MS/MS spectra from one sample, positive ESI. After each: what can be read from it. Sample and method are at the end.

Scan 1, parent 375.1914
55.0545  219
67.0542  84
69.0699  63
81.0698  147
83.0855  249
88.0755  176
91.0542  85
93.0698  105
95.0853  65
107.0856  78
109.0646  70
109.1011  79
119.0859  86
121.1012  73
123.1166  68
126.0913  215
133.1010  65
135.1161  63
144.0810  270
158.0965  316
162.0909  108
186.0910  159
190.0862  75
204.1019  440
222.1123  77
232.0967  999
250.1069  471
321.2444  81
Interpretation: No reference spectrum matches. Ranked ion formulas (unconfirmed): C20H27N2O5+ 0.71. Under C20H27N2O5+: fragment formulas: 250.1069 C13H16NO4+, 232.0967 C13H14NO3+, 222.1123 C12H16NO3+, 204.1019 C12H14NO2+, 190.0862 C11H12NO2+, 186.0910 C12H12NO+, 162.0909 C10H12NO+, 158.0965 C11H12N+, 144.0810 C10H10N+, 135.1161 C10H15+, 133.1010 C10H13+, 126.0913 C7H12NO+, 123.1166 C9H15+, 121.1012 C9H13+, 119.0859 C9H11+, 109.1011 C8H13+, 109.0646 C7H9O+, 107.0856 C8H11+, 95.0853 C7H11+, 93.0698 C7H9+, 91.0542 C7H7+, 88.0755 C4H10NO+, 83.0855 C6H11+, 81.0698 C6H9+, 69.0699 C5H9+, 67.0542 C5H7+, 55.0545 C4H7+. Observed at 5.1 min.

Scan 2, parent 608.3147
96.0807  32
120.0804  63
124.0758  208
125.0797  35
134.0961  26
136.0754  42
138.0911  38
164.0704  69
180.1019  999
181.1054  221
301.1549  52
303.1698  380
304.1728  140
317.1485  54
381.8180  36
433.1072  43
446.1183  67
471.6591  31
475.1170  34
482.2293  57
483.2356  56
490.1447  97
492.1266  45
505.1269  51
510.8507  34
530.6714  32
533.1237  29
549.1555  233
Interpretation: Best ion formula, uncertain: C33H43N4O7+. What was isolated is the M+1 isotope of that ion. Estimated probability 0.73. Observed at 5.2 min.

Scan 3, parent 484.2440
55.0544  97 = C4H7+
79.0540  25
83.0855  57 = C6H11+
91.0592  32
110.0601  87 = C6H8NO+
120.0810  39
126.0910  31
134.0602  24
152.0705  137 = C8H10NO2+
164.0701  40
166.0865  59 = C9H12NO2+
178.0864  29
180.1019  74 = C10H14NO2+
194.0816  26
197.1070  50 = C13H13N2+
198.1151  52
199.1218  35
211.1223  50 = C14H15N2+
212.1297  23
253.1330  36
258.1368  36
271.1448  159 = C16H19N2O2+
299.1380  34
303.1712  32
313.1555  25
331.1643  246 = C18H23N2O4+ (C8H11NO2 lost)
359.1598  999 = C19H23N2O5+ (C7H11NO lost)
484.2400  83 = C26H34N3O6+ precursor
Interpretation: Ion C26H34N3O6+, likely [M+H]+ of C26H33N3O6; structure open. Class: Tetrapyrroles and derivatives. Estimated probability 0.88. Observed at 5.3 min.

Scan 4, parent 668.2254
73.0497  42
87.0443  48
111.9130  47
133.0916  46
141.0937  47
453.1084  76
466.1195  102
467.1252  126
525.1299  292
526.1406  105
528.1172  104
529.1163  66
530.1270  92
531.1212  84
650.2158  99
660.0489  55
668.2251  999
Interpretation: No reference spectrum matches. No formula scored well. Precursor loses H2O to 650.2158. Fragments with one fitting formula: 87.0443 C4H7O2+. Observed at 5.3 min.

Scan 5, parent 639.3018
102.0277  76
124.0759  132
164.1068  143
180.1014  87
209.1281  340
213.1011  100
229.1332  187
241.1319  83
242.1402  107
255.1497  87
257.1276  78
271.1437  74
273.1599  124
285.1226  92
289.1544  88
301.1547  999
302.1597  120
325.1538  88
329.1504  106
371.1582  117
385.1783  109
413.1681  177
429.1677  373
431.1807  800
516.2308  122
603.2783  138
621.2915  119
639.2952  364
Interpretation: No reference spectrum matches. No formula scored well. Precursor loses H2O to 621.2915. Fragments with one fitting formula: 164.1068 C10H14NO+, 124.0759 C7H10NO+. Observed at 5.7 min.

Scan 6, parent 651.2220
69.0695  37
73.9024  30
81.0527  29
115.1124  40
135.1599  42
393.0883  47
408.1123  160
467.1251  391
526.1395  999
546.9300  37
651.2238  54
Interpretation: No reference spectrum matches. Ranked ion formulas (unconfirmed): C24H40N2NaO17+ 0.15. Observed at 6.3 min.

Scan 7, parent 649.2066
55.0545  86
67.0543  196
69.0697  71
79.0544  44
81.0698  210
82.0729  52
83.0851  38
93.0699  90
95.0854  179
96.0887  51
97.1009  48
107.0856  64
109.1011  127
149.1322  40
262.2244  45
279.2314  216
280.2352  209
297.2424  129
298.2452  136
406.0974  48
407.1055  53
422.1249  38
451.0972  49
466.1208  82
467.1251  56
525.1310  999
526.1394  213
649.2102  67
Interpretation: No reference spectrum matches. No formula scored well. Fragments with one fitting formula: 109.1011 C8H13+, 107.0856 C8H11+, 95.0854 C7H11+, 93.0699 C7H9+, 81.0698 C6H9+, 69.0697 C5H9+, 67.0543 C5H7+, 55.0545 C4H7+. Observed at 6.6 min.

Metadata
Sample origin: Mus musculus
Mass spectrometer: Q Exactive
Preparation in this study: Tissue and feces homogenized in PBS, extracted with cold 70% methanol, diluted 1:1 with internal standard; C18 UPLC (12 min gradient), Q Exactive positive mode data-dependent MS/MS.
Material: feces
Genotype: heterozygous Baat knockout
Extract: 70% methanol
Project: BAAT knockout mouse metabolome
Tags: Mouse, bile acid, BAAT
